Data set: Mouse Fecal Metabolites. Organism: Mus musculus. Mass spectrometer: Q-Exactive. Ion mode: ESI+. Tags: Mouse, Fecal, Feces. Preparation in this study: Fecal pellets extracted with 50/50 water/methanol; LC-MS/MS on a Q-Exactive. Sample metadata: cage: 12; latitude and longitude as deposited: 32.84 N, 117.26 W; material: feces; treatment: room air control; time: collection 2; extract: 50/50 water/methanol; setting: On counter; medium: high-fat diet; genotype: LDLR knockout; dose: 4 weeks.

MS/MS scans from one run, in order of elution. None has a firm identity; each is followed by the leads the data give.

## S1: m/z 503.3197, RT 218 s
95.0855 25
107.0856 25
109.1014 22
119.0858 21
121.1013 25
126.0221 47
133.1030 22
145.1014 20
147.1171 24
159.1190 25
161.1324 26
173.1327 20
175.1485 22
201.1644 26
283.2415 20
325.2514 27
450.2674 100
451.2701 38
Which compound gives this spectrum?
Tentative composition C29H44NO6+. The selected precursor is its M+1 isotope peak. Confidence 0.74.

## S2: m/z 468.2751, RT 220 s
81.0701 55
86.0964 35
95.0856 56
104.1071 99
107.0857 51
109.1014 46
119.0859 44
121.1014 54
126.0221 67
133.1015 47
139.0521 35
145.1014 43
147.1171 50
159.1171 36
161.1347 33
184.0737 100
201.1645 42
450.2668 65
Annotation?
Mass differences fit H2O to 450.2668. Fragments with one fitting formula: 159.1171 C12H15+, 147.1171 C11H15+, 145.1014 C11H13+, 133.1015 C10H13+, 121.1014 C9H13+, 119.0859 C9H11+, 109.1014 C8H13+, 107.0857 C8H11+, 104.1071 C5H14NO+, 95.0856 C7H11+, 86.0964 C5H12N+, 81.0701 C6H9+. Formula: undetermined. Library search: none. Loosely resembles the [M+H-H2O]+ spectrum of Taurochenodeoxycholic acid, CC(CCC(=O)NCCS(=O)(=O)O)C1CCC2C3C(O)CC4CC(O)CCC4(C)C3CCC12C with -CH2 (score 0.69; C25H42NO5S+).

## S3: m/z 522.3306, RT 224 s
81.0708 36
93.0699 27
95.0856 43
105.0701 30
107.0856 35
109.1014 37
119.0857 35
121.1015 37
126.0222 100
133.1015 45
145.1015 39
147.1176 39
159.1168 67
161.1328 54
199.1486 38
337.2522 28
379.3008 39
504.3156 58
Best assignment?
Fragments with one fitting formula: 161.1328 C12H17+, 159.1168 C12H15+, 147.1176 C11H15+, 145.1015 C11H13+, 133.1015 C10H13+, 121.1015 C9H13+, 119.0857 C9H11+, 109.1014 C8H13+, 107.0856 C8H11+, 105.0701 C8H9+, 95.0856 C7H11+, 93.0699 C7H9+, 81.0708 C6H9+. Formula: undetermined. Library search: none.

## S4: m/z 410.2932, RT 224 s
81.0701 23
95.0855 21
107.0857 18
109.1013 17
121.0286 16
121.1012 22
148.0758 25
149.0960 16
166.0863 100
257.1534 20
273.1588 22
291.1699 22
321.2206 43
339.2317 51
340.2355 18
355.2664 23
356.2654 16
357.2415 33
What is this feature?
Fragments with one fitting formula: 121.1012 C9H13+, 109.1013 C8H13+, 107.0857 C8H11+, 95.0855 C7H11+, 81.0701 C6H9+. Formula: undetermined. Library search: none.

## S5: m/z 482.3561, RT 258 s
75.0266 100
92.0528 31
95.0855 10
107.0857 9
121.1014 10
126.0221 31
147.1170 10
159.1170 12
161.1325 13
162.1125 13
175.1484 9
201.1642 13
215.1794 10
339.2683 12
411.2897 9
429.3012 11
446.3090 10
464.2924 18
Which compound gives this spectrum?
Fragments with one fitting formula: 161.1325 C12H17+, 159.1170 C12H15+, 147.1170 C11H15+, 121.1014 C9H13+, 107.0857 C8H11+, 95.0855 C7H11+. Formula: undetermined. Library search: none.

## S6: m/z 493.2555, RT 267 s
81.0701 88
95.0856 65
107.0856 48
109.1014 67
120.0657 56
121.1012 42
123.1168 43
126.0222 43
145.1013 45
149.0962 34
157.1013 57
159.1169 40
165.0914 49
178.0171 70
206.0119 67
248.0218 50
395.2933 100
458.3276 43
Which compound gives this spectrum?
Fragments with one fitting formula: 159.1169 C12H15+, 157.1013 C12H13+, 145.1013 C11H13+, 123.1168 C9H15+, 121.1012 C9H13+, 120.0657 C4H10NO3+, 109.1014 C8H13+, 107.0856 C8H11+, 95.0856 C7H11+, 81.0701 C6H9+. Formula: undetermined. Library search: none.

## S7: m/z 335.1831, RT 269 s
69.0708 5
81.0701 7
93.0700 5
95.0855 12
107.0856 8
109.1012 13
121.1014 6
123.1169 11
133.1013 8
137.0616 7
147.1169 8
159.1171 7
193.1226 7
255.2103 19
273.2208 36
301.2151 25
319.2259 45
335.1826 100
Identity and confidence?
Tentative composition C17H28NaO5+.

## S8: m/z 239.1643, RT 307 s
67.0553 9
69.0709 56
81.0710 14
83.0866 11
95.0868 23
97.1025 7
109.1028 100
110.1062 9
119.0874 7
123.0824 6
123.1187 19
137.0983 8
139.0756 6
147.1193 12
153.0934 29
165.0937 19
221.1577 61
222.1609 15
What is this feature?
Ion formula C14H23O3+; adduct and structure open. This ion alone may not settle the call.
